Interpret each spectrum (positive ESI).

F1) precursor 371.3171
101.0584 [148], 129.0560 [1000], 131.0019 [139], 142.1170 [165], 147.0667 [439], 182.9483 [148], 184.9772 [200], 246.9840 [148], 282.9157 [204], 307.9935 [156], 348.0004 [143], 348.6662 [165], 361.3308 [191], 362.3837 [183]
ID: Tentative composition C22H43O4+. Some main peaks are unassigned, so the spectrum may be mixed. RT = 172 s

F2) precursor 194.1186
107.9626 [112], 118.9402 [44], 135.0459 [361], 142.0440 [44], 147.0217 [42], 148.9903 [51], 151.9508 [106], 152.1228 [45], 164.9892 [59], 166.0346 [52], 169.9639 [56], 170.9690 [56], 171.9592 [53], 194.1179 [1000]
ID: Tentative composition C11H16NO2+. A better scan would help confirm this. RT = 173 s

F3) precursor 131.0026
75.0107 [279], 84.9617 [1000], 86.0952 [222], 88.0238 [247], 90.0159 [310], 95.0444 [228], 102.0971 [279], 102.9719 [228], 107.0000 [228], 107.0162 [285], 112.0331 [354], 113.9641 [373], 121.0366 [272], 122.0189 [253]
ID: Reads as inorganic or metal-containing ion. A better scan would help confirm this. Confidence 0.78. RT = 174 s

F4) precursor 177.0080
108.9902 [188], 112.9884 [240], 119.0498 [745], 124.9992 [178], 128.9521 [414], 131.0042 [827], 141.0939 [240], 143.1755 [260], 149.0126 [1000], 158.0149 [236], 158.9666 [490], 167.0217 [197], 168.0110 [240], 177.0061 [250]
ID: Reads as iron adduct ion (FeC4H11NO3+). A better scan would help confirm this. Confidence 0.78. RT = 174 s

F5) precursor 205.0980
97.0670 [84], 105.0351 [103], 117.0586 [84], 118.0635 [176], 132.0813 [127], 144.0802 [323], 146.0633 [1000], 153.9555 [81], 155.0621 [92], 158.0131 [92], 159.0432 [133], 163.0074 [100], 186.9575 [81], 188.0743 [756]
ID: Ion formula C11H13N2O2+; adduct and structure open. A better scan would help confirm this. RT = 175 s

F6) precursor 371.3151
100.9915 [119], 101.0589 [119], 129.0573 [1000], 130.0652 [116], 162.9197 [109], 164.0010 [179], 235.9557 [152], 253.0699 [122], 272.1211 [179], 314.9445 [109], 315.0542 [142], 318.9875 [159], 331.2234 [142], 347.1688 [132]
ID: Tentative composition C22H43O4+. Some main peaks are unassigned, so the spectrum may be mixed. RT = 175 s

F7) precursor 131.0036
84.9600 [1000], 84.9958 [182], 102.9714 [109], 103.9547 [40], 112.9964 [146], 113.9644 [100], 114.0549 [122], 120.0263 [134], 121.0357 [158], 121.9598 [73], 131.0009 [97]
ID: Reads as inorganic or metal-containing ion. Confidence 0.80. RT = 176 s

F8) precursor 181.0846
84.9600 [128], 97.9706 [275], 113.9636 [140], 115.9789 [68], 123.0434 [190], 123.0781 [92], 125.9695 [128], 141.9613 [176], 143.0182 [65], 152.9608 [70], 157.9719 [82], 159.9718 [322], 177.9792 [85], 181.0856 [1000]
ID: Reads as inorganic or metal-containing ion. A better scan would help confirm this. Confidence 0.78. RT = 177 s

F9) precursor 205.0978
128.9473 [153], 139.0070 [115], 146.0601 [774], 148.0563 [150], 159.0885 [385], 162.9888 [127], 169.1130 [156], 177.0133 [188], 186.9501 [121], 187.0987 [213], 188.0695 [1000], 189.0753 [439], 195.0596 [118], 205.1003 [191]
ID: Likely formula C11H12N2O2 ([M+H]+, ion C11H13N2O2+). RT = 177 s

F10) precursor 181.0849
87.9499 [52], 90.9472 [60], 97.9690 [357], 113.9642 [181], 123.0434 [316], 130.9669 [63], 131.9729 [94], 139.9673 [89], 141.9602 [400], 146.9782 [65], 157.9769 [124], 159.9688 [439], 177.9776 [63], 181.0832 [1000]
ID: Reads as inorganic or metal-containing ion. Confidence 0.80. RT = 177 s

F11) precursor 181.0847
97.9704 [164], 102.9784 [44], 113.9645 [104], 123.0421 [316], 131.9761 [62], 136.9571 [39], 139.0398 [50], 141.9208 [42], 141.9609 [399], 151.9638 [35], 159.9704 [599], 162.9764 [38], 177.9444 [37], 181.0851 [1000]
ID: Reads as inorganic or metal-containing ion. Confidence 0.80. RT = 178 s

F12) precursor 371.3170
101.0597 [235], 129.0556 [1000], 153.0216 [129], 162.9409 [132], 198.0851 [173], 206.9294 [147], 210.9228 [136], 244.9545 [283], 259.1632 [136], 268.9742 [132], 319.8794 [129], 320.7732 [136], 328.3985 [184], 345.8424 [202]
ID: Tentative composition C22H43O4+. A better scan would help confirm this. Some main peaks are unassigned, so the spectrum may be mixed. RT = 179 s

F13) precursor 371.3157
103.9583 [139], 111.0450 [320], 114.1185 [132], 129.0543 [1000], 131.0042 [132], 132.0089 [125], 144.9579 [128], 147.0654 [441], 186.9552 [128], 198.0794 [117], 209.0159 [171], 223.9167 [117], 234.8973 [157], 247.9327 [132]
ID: Tentative composition C22H43O4+. Some main peaks are unassigned, so the spectrum may be mixed. RT = 180 s

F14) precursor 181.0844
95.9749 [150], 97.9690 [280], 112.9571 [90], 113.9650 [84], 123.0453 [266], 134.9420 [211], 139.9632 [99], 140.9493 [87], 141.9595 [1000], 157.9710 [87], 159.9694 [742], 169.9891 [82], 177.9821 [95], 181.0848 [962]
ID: Reads as inorganic or metal-containing ion. Confidence 0.80. RT = 182 s

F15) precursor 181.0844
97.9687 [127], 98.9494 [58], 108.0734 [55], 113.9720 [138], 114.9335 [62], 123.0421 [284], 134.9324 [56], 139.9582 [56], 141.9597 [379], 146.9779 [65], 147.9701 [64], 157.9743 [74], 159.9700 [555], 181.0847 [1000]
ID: Reads as inorganic or metal-containing ion. A better scan would help confirm this. Confidence 0.78. RT = 185 s

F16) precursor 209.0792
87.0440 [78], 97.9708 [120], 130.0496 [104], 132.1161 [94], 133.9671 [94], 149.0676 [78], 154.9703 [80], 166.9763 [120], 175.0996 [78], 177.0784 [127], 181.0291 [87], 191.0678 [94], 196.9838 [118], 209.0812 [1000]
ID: No confident match or formula. RT = 185 s

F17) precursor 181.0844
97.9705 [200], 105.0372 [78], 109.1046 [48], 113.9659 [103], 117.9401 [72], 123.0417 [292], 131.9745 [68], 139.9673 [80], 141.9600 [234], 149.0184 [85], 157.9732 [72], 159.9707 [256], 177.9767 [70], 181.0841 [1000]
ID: Reads as inorganic or metal-containing ion. Confidence 0.80. RT = 186 s

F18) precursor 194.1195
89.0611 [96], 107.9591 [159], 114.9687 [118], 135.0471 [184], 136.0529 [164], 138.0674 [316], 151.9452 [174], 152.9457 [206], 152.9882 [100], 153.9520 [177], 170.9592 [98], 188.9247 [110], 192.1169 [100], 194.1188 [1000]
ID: Reads as inorganic or metal-containing ion. A better scan would help confirm this. Confidence 0.76. RT = 188 s

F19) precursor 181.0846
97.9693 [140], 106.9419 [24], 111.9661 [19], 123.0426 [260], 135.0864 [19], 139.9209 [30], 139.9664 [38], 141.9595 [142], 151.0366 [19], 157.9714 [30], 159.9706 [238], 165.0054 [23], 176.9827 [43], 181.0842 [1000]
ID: Reads as inorganic or metal-containing ion. A better scan would help confirm this. Confidence 0.78. RT = 188 s

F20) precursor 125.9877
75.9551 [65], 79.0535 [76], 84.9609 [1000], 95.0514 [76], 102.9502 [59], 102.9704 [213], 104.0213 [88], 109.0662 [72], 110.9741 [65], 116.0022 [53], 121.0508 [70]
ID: Reads as inorganic or metal-containing ion. A better scan would help confirm this. Confidence 0.74. RT = 193 s

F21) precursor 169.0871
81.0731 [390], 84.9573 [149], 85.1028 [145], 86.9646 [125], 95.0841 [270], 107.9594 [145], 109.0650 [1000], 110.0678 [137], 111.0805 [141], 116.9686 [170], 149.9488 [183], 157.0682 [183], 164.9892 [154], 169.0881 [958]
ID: Tentative composition C9H13O3+. A better scan would help confirm this. RT = 194 s

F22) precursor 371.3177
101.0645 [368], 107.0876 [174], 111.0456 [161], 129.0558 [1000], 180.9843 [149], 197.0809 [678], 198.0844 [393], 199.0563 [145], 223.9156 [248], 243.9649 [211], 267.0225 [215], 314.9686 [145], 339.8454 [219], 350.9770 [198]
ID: Tentative composition C22H43O4+. A better scan would help confirm this. Some main peaks are unassigned, so the spectrum may be mixed. RT = 198 s

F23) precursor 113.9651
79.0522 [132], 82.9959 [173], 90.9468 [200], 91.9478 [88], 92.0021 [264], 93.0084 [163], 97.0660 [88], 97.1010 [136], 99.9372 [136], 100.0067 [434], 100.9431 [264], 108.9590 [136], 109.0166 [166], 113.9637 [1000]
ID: Unknown. RT = 198 s

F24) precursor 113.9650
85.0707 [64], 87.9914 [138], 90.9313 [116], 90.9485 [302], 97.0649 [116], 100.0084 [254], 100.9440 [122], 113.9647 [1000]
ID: Reads as inorganic or metal-containing ion. A better scan would help confirm this. Confidence 0.70. RT = 199 s

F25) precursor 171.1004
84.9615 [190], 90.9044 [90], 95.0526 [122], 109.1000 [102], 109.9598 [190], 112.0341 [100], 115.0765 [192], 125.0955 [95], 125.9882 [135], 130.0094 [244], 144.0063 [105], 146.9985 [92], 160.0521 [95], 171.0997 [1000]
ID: Mass differences fit CH2O2 to 125.0955. RT = 205 s

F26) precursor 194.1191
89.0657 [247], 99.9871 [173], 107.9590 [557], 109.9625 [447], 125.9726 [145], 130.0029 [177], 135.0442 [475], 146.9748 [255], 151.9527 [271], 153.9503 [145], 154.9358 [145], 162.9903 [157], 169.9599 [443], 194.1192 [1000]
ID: Reads as inorganic or metal-containing ion. A better scan would help confirm this. Confidence 0.77. RT = 206 s

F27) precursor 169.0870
81.0708 [334] [C6H9+ (loss of C3H4O3)], 93.0707 [137] [C7H9+ (loss of C2H4O3)], 105.9687 [133], 109.0660 [1000] [C7H9O+ (loss of C2H4O2)], 112.0454 [140], 123.0803 [453] [C8H11O+ (loss of CH2O2)], 124.0331 [162], 127.0774 [324], 130.0128 [183], 131.0034 [180], 141.0973 [201], 150.0495 [173], 160.9948 [158], 169.0855 [770] [C9H13O3+ (precursor)]
ID: Likely formula C9H12O3 ([M+H]+, ion C9H13O3+). A better scan would help confirm this. Confidence 0.89. RT = 207 s.
Candidates for C9H12O3 [M+H]+, with the chance of each: 3-methyl-2-(3-oxobutyl)-2H-furan-5-one, CC(=O)CCC1OC(=O)C=C1C (0.36) | 3,5-dimethyl-5-(2-oxopropyl)furan-2-one, CC(=O)CC1(C)C=C(C)C(=O)O1 (0.09) | CC(=O)CCC1=C(C)COC1=O (in silico) (0.05) | not listed (0.50)

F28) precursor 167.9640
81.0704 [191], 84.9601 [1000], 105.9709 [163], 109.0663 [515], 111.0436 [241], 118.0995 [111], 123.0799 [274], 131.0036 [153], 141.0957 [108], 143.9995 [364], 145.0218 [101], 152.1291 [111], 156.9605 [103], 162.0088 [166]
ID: No confident match or formula. RT = 210 s

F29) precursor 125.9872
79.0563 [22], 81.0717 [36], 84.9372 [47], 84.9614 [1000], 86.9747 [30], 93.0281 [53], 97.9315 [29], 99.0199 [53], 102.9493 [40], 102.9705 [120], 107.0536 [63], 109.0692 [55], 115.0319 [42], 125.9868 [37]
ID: Reads as inorganic or metal-containing ion. Confidence 0.80. RT = 211 s

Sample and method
Sample origin: Mus musculus
MS platform: maXis 4G
Study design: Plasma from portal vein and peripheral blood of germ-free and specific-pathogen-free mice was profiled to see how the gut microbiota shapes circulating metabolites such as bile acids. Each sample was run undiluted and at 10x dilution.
Sample metadata: setting: specific-pathogen-free; material: peripheral blood plasma; extract: methanol; dose: 10x dilution
Dataset: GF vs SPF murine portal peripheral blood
